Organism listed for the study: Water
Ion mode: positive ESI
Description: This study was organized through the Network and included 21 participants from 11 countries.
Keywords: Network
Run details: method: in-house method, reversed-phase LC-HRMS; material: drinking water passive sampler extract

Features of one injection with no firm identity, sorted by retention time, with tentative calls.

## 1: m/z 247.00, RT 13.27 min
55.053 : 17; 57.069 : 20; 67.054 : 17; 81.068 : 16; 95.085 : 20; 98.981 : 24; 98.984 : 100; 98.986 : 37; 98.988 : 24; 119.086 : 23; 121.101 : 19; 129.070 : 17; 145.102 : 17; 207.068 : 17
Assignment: No confident formula. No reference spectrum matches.

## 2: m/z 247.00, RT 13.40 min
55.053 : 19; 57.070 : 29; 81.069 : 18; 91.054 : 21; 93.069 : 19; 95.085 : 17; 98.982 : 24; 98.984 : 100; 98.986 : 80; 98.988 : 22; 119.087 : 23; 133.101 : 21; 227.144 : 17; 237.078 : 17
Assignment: No confident formula. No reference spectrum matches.

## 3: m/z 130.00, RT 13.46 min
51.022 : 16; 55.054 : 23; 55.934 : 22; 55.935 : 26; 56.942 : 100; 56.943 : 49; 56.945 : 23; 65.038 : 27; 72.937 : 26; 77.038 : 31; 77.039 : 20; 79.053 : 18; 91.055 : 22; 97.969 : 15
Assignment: No confident formula. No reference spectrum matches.

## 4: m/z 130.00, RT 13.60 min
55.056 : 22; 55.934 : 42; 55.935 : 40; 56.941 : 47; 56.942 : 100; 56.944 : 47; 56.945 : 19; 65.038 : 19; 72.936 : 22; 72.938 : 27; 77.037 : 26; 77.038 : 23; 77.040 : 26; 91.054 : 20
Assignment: No confident formula. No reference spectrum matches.

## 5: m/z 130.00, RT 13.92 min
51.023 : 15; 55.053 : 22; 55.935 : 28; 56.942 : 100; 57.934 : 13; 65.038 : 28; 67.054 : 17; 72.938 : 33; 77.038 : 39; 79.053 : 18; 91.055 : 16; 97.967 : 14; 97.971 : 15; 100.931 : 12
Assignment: Likely inorganic or metal-containing ion. A better scan would help confirm this.

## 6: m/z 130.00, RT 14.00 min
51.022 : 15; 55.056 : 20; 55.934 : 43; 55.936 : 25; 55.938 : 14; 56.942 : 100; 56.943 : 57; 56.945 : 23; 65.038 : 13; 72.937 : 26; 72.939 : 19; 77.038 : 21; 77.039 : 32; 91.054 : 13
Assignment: Likely inorganic or metal-containing ion. A better scan would help confirm this.

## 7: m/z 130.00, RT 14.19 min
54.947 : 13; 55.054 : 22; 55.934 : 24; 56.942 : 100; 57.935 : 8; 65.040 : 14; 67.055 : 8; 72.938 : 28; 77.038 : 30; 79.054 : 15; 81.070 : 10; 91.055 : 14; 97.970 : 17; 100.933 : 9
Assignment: No confident formula. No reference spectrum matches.

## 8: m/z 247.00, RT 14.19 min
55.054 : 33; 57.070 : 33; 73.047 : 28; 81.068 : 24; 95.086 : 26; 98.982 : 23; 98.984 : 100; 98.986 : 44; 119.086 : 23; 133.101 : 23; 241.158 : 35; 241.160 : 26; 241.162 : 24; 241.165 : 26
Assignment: By mass alone: 55.054 C4H7+. No confident formula. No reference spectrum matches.

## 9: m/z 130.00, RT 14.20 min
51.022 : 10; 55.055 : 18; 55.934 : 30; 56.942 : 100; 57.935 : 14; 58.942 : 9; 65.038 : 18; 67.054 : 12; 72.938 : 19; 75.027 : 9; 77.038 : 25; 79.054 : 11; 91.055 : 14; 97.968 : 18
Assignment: No confident formula. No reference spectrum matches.

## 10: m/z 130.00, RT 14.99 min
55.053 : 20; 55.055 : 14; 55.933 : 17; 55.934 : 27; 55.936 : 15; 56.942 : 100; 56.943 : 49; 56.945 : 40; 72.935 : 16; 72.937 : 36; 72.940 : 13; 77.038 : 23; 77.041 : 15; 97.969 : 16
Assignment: No confident formula. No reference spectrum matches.

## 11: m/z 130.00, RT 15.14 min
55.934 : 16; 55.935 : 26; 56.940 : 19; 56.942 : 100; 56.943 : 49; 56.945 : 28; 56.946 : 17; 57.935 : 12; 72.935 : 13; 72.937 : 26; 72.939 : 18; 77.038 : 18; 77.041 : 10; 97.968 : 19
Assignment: No confident formula. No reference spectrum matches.

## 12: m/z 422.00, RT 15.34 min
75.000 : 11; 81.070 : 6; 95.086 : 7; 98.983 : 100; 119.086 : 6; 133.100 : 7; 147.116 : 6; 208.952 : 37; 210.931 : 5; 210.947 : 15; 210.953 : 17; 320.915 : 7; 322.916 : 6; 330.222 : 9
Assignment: Likely inorganic or metal-containing ion. A better scan would help confirm this.

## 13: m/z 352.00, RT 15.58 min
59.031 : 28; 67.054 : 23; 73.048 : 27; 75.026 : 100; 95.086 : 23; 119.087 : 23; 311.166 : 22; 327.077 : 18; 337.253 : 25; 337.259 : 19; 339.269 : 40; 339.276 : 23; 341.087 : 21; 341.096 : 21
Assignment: By mass alone: 95.086 C7H11+, 67.054 C5H7+. No confident formula. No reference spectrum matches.

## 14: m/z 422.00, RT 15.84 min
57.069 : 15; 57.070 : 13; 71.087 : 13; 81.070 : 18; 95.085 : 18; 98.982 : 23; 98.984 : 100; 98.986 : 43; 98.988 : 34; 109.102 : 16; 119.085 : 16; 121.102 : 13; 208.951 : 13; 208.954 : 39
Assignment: By mass alone: 81.070 C6H9+, 57.070 C4H9+. No confident formula. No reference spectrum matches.

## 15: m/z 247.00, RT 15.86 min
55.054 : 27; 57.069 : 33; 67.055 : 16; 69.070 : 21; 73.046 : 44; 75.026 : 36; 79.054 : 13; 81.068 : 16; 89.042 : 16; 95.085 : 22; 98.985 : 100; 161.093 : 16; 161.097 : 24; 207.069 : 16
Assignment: By mass alone: 79.054 C6H7+, 55.054 C4H7+. No confident formula. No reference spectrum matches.
